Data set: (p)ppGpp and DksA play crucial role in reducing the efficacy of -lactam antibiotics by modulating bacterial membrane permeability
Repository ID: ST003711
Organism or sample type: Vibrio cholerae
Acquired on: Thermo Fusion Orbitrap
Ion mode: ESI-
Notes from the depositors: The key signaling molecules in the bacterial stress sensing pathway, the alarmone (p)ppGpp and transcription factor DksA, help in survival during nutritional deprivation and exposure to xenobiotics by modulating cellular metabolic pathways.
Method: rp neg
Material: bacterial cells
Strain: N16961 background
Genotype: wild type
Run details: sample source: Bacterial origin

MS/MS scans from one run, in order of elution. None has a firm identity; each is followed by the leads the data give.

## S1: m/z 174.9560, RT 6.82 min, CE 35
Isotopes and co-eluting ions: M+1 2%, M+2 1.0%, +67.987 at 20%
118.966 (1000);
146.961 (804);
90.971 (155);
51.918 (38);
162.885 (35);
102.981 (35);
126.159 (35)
Likely calcium adduct ion: CaC3H3O6-.

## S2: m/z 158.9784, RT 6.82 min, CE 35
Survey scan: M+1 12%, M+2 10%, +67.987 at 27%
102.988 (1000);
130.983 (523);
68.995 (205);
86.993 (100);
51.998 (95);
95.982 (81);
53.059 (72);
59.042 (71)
Likely magnesium adduct ion: MgC3H3O6-.

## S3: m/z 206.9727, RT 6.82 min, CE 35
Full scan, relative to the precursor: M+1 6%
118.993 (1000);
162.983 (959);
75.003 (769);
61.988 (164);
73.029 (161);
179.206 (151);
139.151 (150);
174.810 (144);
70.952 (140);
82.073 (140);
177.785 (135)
Likely inorganic or metal-containing ion. This scan alone may not settle the call.

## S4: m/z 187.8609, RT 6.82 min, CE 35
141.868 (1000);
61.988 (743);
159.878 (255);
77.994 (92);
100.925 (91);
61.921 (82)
Likely inorganic or metal-containing ion. This scan alone may not settle the call.

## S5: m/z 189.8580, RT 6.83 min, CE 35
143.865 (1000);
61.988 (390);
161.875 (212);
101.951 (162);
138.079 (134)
Likely inorganic or metal-containing ion. This scan alone may not settle the call.

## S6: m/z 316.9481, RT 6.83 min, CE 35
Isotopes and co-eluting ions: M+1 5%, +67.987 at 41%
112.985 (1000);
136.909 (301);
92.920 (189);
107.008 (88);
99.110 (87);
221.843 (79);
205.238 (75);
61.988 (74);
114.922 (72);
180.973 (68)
Likely inorganic or metal-containing ion.

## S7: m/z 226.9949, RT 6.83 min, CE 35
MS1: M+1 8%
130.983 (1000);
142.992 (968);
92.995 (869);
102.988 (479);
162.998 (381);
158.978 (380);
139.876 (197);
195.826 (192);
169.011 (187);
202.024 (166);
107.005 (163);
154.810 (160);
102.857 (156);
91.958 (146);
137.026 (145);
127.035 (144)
Best ion formula, uncertain: C5H2F7O2-. The call may need more than this one scan. Much of the strong signal is not assigned to this ion.

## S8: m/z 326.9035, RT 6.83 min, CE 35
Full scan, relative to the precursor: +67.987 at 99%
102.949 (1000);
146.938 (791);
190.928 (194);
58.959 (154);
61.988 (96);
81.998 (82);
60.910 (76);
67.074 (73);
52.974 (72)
Likely inorganic or metal-containing ion.

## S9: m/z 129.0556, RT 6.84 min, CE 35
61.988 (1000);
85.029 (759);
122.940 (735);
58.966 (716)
Best ion formula, uncertain: C6H9O3-. Much of the strong signal is not assigned to this ion. The spectrum may be mixed.

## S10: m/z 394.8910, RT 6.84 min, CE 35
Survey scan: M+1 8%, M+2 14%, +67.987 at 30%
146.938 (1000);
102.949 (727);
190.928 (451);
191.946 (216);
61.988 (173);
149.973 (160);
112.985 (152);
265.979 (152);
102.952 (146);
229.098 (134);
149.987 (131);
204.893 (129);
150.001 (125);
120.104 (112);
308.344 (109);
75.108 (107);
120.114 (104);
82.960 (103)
Likely inorganic or metal-containing ion.

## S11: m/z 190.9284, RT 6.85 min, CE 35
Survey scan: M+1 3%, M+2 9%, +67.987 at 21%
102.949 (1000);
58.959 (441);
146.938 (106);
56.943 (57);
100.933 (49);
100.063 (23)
Likely inorganic or metal-containing ion.

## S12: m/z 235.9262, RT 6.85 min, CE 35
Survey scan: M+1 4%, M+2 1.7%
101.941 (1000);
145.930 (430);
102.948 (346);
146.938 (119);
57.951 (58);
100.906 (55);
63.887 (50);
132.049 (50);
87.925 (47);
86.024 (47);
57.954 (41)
Likely inorganic or metal-containing ion.

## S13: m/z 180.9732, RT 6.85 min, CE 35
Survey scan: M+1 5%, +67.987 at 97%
112.985 (1000) (C2F3O2- loss of CHNaO2);
92.994 (878);
92.920 (874);
136.983 (718) (C2HF3NaO2- loss of CO2);
58.000 (140);
70.096 (125);
112.906 (123);
73.893 (119);
69.027 (111);
84.990 (109) (CF3O- loss of C2HNaO3);
110.124 (108);
83.111 (107)
[M-H+HCOONa]- of C2HF3O2, probably Trifluoroacetic acid, O=C(O)C(F)(F)F. Class: Carboxylic acids and derivatives. This ion alone may not settle the call.

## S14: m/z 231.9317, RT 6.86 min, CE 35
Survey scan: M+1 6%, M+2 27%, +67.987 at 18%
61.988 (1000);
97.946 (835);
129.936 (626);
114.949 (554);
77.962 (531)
Likely inorganic or metal-containing ion.

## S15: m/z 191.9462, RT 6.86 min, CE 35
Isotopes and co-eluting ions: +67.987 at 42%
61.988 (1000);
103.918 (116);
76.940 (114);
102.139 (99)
Likely inorganic or metal-containing ion. This scan alone may not settle the call.

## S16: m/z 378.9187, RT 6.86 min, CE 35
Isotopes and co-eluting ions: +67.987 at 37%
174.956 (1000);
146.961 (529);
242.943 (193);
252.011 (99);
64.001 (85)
Likely inorganic or metal-containing ion.

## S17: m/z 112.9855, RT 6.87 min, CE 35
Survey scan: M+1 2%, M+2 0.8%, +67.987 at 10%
68.995 (1000) (CF3- loss of CO2);
84.990 (32);
112.985 (28) (C2F3O2- precursor)
Tentatively Trifluoroacetic acid, O=C(O)C(F)(F)F (C2HF3O2, [M-H]-). Class: Carboxylic acids and derivatives.
Ranked candidates for C2HF3O2 [M-H]-: 0.51 Trifluoroacetic acid, O=C(O)C(F)(F)F; 0.49 something else

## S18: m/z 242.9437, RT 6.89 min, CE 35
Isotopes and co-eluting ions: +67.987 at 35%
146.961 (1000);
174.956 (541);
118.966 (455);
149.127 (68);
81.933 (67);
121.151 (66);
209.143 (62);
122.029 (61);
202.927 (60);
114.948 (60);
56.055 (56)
Likely inorganic or metal-containing ion. This scan alone may not settle the call.

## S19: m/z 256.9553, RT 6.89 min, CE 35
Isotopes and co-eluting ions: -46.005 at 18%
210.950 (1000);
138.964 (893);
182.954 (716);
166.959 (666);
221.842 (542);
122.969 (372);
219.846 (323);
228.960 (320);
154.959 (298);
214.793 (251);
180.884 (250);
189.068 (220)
Likely inorganic or metal-containing ion.
